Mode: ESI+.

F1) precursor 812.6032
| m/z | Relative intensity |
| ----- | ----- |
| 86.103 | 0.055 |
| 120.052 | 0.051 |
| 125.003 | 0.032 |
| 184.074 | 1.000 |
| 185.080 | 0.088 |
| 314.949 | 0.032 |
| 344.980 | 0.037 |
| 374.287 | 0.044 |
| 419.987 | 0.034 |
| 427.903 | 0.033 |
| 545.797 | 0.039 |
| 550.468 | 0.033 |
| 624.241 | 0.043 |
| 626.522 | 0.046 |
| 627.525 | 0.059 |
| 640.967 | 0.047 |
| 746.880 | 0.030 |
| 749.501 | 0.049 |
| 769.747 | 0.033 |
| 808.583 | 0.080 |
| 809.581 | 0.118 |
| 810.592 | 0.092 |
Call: Likely the lipid PC 38:4 (C46H84NO8P, [M+H]+). The selected precursor is its M+2 isotope peak. Retention time: 5.1 min.

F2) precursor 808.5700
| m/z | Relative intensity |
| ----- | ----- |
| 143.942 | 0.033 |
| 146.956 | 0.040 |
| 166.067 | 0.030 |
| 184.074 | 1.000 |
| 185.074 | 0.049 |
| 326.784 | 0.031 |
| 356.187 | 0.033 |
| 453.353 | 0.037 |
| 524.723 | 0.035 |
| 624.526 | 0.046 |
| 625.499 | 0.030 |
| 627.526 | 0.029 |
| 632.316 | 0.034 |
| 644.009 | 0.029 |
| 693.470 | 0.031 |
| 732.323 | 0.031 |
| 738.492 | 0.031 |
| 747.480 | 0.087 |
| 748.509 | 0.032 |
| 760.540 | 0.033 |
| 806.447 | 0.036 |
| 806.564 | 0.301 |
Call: Best ion formula, uncertain: C42H83NO11P+. Class: Glycerophospholipids. Retention time: 5.2 min.
Chance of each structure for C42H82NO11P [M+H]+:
0.44 CCCCCCCCCCCCCCCC(=O)OCC(COP(=O)([O-])OCC[N+](C)(C)C)OC(=O)CCCCCCCC1OOC(CCCCCCCC)O1
0.56 none of these

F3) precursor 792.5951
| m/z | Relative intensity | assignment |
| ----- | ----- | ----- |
| 86.100 | 0.104 |  |
| 184.073 | 1.000 |  |
| 185.073 | 0.168 |  |
| 186.082 | 0.088 |  |
| 219.983 | 0.091 |  |
| 237.968 | 0.115 |  |
| 391.055 | 0.064 |  |
| 447.287 | 0.061 | C23H44O6P+ |
| 506.365 | 0.088 |  |
| 539.661 | 0.067 |  |
| 557.832 | 0.091 |  |
| 603.539 | 0.077 |  |
| 623.798 | 0.061 |  |
| 662.648 | 0.075 |  |
| 694.331 | 0.083 |  |
| 711.619 | 0.072 |  |
| 727.875 | 0.091 |  |
| 729.477 | 0.088 |  |
| 768.855 | 0.075 |  |
| 788.605 | 0.168 |  |
| 789.408 | 0.080 |  |
| 789.613 | 0.251 |  |
Call: A weak lead: PC O-38:6, C46H82NO7P, [M+H]+. Retention time: 5.3 min.

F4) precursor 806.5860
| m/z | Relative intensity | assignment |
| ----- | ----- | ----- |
| 124.999 | 0.084 |  |
| 131.849 | 0.064 |  |
| 184.074 | 1.000 |  |
| 185.084 | 0.045 |  |
| 211.170 | 0.048 | C13H23O2+ |
| 284.817 | 0.044 |  |
| 328.779 | 0.042 |  |
| 545.738 | 0.044 |  |
| 549.480 | 0.052 |  |
| 581.865 | 0.045 |  |
| 617.932 | 0.051 |  |
| 626.516 | 0.059 |  |
| 627.494 | 0.049 |  |
| 627.536 | 0.052 |  |
| 701.315 | 0.045 |  |
| 747.485 | 0.084 |  |
| 748.498 | 0.064 | C41H76KNO6P+ loss of C4H10 |
| 749.512 | 0.081 |  |
| 750.501 | 0.060 |  |
| 751.498 | 0.044 |  |
| 780.544 | 0.044 |  |
| 804.590 | 0.049 |  |
Call: Best ion formula, uncertain: C45H86KNO6P+. Another ion of the same compound would help confirm this. Retention time: 5.5 min.

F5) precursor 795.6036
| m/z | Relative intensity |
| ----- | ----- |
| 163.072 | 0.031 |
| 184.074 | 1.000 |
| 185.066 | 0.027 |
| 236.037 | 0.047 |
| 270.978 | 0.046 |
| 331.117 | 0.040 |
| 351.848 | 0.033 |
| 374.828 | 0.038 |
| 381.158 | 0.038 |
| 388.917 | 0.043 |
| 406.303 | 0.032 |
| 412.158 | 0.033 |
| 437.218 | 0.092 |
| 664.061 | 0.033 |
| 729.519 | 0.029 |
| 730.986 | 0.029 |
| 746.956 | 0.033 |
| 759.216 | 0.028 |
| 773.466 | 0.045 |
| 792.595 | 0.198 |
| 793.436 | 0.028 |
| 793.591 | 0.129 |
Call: A weak lead: PC O-38:5, C46H84NO7P, [M+H]+. The selected precursor is its M+1 isotope peak. Retention time: 5.6 min.

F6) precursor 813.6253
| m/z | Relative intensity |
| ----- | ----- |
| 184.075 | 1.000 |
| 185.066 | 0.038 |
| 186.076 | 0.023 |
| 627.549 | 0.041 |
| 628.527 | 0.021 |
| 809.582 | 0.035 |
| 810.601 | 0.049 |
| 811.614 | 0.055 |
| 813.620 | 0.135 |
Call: A weak lead: PC 38:3, C46H86NO8P, [M+H]+. The selected precursor is its M+1 isotope peak. Retention time: 5.7 min.

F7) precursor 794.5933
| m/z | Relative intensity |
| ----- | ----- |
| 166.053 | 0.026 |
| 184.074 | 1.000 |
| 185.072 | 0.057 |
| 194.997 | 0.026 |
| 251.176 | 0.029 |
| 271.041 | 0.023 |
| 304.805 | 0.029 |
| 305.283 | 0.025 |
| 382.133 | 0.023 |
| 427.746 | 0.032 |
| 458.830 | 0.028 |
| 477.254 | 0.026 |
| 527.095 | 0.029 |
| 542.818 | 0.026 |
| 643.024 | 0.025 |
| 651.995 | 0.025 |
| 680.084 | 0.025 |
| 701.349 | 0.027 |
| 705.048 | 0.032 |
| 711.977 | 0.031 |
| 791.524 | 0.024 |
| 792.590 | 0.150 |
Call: A weak lead: PC O-38:6, C46H82NO7P, [M+H]+. The selected precursor is its M+2 isotope peak. Retention time: 5.8 min.

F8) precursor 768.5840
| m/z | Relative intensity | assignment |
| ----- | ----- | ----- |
| 152.038 | 0.035 |  |
| 184.074 | 1.000 |  |
| 185.070 | 0.038 |  |
| 185.087 | 0.037 |  |
| 190.905 | 0.024 |  |
| 311.838 | 0.038 |  |
| 387.807 | 0.034 |  |
| 402.736 | 0.028 |  |
| 430.288 | 0.028 |  |
| 472.242 | 0.025 |  |
| 562.918 | 0.035 |  |
| 620.548 | 0.034 |  |
| 627.525 | 0.037 |  |
| 647.570 | 0.045 | C38H80O5P+ loss of C6H3NO2 |
| 681.998 | 0.033 |  |
| 701.231 | 0.039 |  |
| 706.489 | 0.036 |  |
| 723.487 | 0.033 |  |
| 724.976 | 0.026 |  |
| 725.832 | 0.025 |  |
| 765.580 | 0.032 |  |
| 766.631 | 0.048 |  |
Call: Best ion formula, uncertain: C44H83NO7P+. Class: Glycerophospholipids. This scan alone may not settle the call. Retention time: 5.9 min.

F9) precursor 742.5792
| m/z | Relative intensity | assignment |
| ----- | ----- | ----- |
| 106.965 | 0.062 |  |
| 124.049 | 0.105 |  |
| 184.042 | 0.060 |  |
| 184.074 | 1.000 |  |
| 191.067 | 0.077 |  |
| 254.817 | 0.073 |  |
| 254.985 | 0.062 |  |
| 289.873 | 0.064 |  |
| 299.060 | 0.064 |  |
| 299.340 | 0.064 |  |
| 328.874 | 0.075 |  |
| 351.794 | 0.077 |  |
| 392.973 | 0.075 |  |
| 408.927 | 0.071 |  |
| 575.874 | 0.086 |  |
| 602.594 | 0.069 |  |
| 604.528 | 0.066 | C38H70NO4+ loss of C4H11O3P |
| 633.395 | 0.090 |  |
| 634.792 | 0.064 |  |
| 664.865 | 0.079 |  |
| 684.620 | 0.064 |  |
| 742.577 | 0.475 | C42H81NO7P+ (precursor) |
Call: Likely the lipid PC O-34:3 (C42H80NO7P, [M+H]+). This scan alone may not settle the call. Retention time: 6.0 min.

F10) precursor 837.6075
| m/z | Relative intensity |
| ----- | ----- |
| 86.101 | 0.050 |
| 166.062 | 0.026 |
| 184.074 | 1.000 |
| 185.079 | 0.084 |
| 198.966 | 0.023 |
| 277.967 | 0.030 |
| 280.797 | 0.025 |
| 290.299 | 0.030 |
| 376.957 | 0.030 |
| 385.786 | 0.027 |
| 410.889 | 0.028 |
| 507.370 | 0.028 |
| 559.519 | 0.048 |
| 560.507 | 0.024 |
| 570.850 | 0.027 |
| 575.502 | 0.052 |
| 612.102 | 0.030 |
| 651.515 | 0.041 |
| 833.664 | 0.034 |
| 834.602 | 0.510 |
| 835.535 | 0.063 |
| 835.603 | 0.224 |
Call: Best ion formula, uncertain: C47H86N2O8P+. Retention time: 6.2 min.

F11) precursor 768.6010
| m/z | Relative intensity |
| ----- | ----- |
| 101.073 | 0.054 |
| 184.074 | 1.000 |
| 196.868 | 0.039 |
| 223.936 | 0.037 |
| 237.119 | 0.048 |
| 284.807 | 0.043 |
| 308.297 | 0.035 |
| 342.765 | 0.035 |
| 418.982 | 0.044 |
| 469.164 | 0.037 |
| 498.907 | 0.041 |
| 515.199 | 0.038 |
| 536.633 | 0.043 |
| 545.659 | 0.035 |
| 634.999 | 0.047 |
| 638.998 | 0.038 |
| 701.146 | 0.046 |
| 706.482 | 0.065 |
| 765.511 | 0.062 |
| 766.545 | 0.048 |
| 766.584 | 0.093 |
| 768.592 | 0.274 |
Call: A weak lead: SM 38:5;O2, C43H79N2O6P, [M+NH4]+. Retention time: 6.2 min.

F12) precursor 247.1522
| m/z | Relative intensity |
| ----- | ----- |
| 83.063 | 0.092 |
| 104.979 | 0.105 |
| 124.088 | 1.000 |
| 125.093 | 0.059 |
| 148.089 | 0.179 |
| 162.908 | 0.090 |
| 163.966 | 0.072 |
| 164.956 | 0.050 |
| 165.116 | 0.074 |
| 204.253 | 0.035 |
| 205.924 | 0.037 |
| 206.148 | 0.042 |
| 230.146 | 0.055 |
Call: Candidate ion formulas, none certain: C12H23O5+ (score 0.24, explains 39%). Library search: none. Retention time: 6.2 min.

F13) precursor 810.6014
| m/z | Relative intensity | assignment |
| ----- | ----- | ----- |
| 125.001 | 0.143 | C2H6O4P+ |
| 146.981 | 0.061 |  |
| 184.074 | 1.000 |  |
| 184.964 | 0.027 |  |
| 185.083 | 0.041 |  |
| 200.956 | 0.055 |  |
| 217.925 | 0.022 |  |
| 225.941 | 0.023 |  |
| 226.950 | 0.074 |  |
| 247.939 | 0.024 |  |
| 336.882 | 0.024 |  |
| 336.931 | 0.037 |  |
| 380.870 | 0.027 |  |
| 562.902 | 0.023 |  |
| 575.803 | 0.025 |  |
| 587.983 | 0.024 |  |
| 602.541 | 0.037 |  |
| 627.549 | 0.045 |  |
| 749.521 | 0.031 |  |
| 807.574 | 0.125 |  |
| 808.588 | 0.061 |  |
| 810.603 | 0.512 | C46H85NO8P+ (precursor) |
Call: Ion C46H85NO8P+, likely [M+H]+ of C46H84NO8P; structure open. Retention time: 7.5 min.

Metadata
Organism: Homo sapiens
Instrument: maXis
Study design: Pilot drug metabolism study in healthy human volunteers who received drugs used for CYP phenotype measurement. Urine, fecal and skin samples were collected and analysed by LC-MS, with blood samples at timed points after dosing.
Dataset: DrugMetabolism
